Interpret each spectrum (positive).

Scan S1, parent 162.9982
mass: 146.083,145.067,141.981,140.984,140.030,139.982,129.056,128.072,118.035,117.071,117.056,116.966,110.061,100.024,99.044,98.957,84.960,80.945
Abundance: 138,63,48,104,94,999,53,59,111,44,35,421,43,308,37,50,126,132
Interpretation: Reads as inorganic or metal-containing ion. A better scan would help confirm this. Estimated probability 0.78. Retention time: 3.3 min.

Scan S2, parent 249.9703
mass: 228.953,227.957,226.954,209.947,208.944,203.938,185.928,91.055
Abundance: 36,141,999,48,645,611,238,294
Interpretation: Reads as inorganic or metal-containing ion. Estimated probability 0.80. Retention time: 3.3 min.

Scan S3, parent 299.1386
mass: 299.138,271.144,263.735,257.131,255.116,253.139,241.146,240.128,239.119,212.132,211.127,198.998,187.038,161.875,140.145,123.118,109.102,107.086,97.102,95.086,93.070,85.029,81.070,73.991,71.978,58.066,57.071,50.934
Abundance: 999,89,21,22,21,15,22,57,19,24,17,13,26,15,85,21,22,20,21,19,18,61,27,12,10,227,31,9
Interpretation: Tentative composition C17H19N2O3+. A better scan would help confirm this. Estimated probability 0.65. Retention time: 3.2 min.
Peak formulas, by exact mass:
57.071 = C4H9+
58.066 = C3H8N+
81.070 = C6H9+
85.029 = C4H5O2+
93.070 = C7H9+
95.086 = C7H11+
97.102 = C7H13+
107.086 = C8H11+ (C9H8N2O3 lost)
109.102 = C8H13+ (C9H6N2O3 lost)
187.038 = C11H7O3+ (C6H12N2 lost)
239.119 = C15H15N2O+ (C2H4O2 lost)
271.144 = C16H19N2O2+ (CO lost)
299.138 = precursor

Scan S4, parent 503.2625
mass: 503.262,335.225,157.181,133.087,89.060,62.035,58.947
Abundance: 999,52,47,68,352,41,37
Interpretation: Tentative composition C26H40NaO8+. This ion alone may not settle the call. Estimated probability 0.69. Retention time: 3.2 min.
Peak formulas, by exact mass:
89.060 = C4H9O2+
133.087 = C6H13O3+
503.262 = precursor

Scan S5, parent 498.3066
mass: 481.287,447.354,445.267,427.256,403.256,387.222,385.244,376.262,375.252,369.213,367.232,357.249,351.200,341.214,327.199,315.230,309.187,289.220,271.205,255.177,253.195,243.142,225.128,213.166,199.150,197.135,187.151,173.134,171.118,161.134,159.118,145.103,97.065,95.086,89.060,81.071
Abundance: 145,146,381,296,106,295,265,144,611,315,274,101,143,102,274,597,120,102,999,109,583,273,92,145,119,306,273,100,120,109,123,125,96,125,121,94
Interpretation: Tentative composition C26H44NO8+. Estimated probability 0.53. Retention time: 3.2 min.
Peak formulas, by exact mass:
89.060 = C4H9O2+
95.086 = C7H11+
97.065 = C6H9O+
159.118 = C12H15+
225.128 = C16H17O+
253.195 = C19H25+
271.205 = C19H27O+
315.230 = C21H31O2+ (C5H13NO6 lost)
351.200 = C16H31O8+ (C10H13N lost)
367.232 = C17H35O8+ (C9H9N lost)
369.213 = C19H31NO6+•
375.252 = C23H35O4+ (C3H9NO4 lost)
376.262 = C23H36O4+•
385.244 = C20H35NO6+•
427.256 = C22H37NO7+•
445.267 = C22H39NO8+•

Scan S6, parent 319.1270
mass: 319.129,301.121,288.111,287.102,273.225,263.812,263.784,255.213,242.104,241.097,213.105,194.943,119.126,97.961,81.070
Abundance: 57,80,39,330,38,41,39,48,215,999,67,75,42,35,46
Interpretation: Likely formula C16H18N2O5 ([M+H]+, ion C16H19N2O5+). Estimated probability 0.85. Retention time: 3.3 min.
Peak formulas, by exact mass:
81.070 = C6H9+
241.097 = C14H13N2O2+ (C2H6O3 lost)
242.104 = C14H14N2O2+•
287.102 = C15H15N2O4+ (CH4O lost)
319.129 = precursor

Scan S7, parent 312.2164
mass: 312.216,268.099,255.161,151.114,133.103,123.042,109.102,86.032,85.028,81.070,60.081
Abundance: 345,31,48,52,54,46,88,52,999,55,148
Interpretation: Likely the lipid CAR 10:2 (C17H29NO4, [M+H]+). Estimated probability 0.73. Retention time: 3.2 min.
Peak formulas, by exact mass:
60.081 = C3H10N+
81.070 = C6H9+
85.028 = C4H5O2+
312.216 = precursor

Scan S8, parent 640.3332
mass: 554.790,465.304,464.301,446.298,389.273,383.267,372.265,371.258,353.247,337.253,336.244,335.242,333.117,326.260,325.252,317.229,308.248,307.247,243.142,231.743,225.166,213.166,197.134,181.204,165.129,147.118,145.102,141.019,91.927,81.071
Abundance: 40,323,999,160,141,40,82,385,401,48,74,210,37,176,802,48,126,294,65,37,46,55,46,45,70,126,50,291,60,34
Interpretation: Likely formula C32H49NO12 ([M+H]+, ion C32H50NO12+). Likely class: Steroids and steroid derivatives. Estimated probability 0.88. Retention time: 3.2 min.
Peak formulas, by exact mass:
141.019 = C6H5O4+
307.247 = C16H35O5+
325.252 = C23H33O+
326.260 = C23H34O+•
335.242 = C17H35O6+
337.253 = C24H33O+
353.247 = C24H33O2+
371.258 = C24H35O3+
464.301 = C26H42NO6+ (C6H8O6 lost)

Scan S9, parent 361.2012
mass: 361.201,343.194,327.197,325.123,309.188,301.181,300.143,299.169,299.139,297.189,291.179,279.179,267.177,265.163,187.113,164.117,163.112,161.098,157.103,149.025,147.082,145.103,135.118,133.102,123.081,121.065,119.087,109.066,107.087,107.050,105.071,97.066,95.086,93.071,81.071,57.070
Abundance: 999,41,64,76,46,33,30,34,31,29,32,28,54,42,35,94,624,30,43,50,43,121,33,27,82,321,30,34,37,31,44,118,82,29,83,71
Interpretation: [M+H]+ of C21H28O5; best candidate, uncertain: Cortisone, CC12CCC(=O)C=C1CCC1C2C(=O)CC2(C)C1CCC2(O)C(=O)CO. Estimated probability 0.55. Retention time: 3.2 min.
Chance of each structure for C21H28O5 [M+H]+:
Cortisone, CC12CCC(=O)C=C1CCC1C2C(=O)CC2(C)C1CCC2(O)C(=O)CO (0.55)
aldosterone hemiacetal, CC12CCC(=O)C=C1CCC1C2C2CC3(C(O)O2)C(C(=O)CO)CCC13 (0.07)
Cinerin ii, CC=CCC1=C(C)C(OC(=O)C2C(C=C(C)C(=O)OC)C2(C)C)CC1=O (0.04)
CC12CCC(=O)C=C1CCC1C2C(=O)CC2(CO)C(C(=O)CO)CCC12 (in silico) (0.03)
other (0.31)
Peak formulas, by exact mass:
57.070 = C4H9+
81.071 = C6H9+
93.071 = C7H9+
95.086 = C7H11+
105.071 = C8H9+
107.050 = C7H7O+
109.066 = C7H9O+
121.065 = C8H9O+
123.081 = C8H11O+
135.118 = C10H15+
163.112 = C11H15O+ (C10H14O4 lost)
301.181 = C19H25O3+ (C2H4O2 lost)
361.201 = precursor

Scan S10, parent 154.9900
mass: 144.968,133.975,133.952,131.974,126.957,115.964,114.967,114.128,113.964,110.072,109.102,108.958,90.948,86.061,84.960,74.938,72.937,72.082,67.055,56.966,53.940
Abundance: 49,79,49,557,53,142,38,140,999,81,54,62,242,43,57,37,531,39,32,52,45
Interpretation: Reads as inorganic or metal-containing ion. Estimated probability 0.80. Retention time: 3.2 min.

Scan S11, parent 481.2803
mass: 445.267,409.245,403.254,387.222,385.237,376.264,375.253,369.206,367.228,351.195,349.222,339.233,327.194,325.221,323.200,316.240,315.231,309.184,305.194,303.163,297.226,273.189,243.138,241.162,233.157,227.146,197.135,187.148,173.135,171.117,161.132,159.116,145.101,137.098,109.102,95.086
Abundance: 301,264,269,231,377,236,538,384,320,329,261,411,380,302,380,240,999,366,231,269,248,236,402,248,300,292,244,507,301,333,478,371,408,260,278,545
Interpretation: Tentative composition C26H41O8+. Estimated probability 0.84. Retention time: 3.2 min.
Peak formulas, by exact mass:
95.086 = C7H11+
145.101 = C11H13+
159.116 = C12H15+
161.132 = C12H17+
171.117 = C13H15+
187.148 = C14H19+
243.138 = C16H19O2+
315.231 = C21H31O2+ (C5H10O6 lost)
316.240 = C21H32O2+•
325.221 = C15H33O7+ (C11H8O lost)
339.233 = C23H31O2+ (C3H10O6 lost)
349.222 = C17H33O7+ (C9H8O lost)
351.195 = C23H27O3+ (C3H14O5 lost)
367.228 = C24H31O3+ (C2H10O5 lost)
369.206 = C23H29O4+ (C3H12O4 lost)
375.253 = C23H35O4+ (C3H6O4 lost)
385.237 = C24H33O4+ (C2H8O4 lost)

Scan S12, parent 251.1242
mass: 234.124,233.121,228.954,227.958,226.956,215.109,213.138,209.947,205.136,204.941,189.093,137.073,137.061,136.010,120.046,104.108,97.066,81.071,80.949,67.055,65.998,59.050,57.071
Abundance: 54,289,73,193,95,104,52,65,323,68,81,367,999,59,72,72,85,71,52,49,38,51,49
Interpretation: Low-mass fragments fit 81.071 C6H9+, 59.050 C3H7O+. Retention time: 3.2 min.

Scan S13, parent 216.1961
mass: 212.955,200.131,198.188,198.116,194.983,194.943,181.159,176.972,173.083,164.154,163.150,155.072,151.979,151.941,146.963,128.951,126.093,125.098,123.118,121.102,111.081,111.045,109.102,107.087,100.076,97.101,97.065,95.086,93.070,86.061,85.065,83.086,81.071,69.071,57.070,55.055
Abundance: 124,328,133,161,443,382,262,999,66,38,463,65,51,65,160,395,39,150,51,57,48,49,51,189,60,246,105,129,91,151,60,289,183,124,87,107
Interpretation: Composition C12H26NO2+; not identified further. Some main peaks are unassigned, so the spectrum may be mixed. Retention time: 3.4 min.

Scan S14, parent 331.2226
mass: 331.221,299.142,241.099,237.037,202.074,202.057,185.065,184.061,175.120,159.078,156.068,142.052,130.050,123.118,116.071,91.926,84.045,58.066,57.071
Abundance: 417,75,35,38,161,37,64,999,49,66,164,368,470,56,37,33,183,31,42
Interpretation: Likely formula C16H30N2O5 ([M+H]+, ion C16H31N2O5+). Estimated probability 0.91. Retention time: 3.3 min.
Chance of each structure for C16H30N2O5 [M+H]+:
CCCCC(CC)COC(=O)CCNC(CCC(N)=O)C(=O)O (in silico) (0.10)
CCCCCCCCOC(=O)CCNC(CCC(N)=O)C(=O)O (in silico) (0.03)
other (0.87)
Peak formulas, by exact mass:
57.071 = C4H9+
84.045 = C4H6NO+
130.050 = C5H8NO3+
142.052 = C9H6N2+•
156.068 = C10H8N2+•
331.221 = precursor

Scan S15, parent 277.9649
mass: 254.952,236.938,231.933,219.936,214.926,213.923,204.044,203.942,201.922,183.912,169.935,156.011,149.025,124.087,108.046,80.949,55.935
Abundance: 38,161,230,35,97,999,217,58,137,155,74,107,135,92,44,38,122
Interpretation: Reads as inorganic or metal-containing ion. Estimated probability 0.80. Retention time: 3.3 min.

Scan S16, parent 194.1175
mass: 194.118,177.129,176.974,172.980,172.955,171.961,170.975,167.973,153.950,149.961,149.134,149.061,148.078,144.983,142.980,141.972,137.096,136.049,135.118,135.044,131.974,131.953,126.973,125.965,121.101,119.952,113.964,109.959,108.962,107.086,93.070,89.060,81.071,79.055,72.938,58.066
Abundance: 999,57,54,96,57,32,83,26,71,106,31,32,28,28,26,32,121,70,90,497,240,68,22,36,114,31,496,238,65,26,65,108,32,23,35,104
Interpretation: Tentative composition C11H16NO2+. Retention time: 3.2 min.

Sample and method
Sample origin: Homo sapiens
Acquired on: Q Exactive
Preparation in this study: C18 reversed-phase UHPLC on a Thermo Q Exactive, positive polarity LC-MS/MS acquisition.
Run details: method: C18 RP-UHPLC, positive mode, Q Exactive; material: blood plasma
Project: ONR HumanStudy
Keywords: Sleep
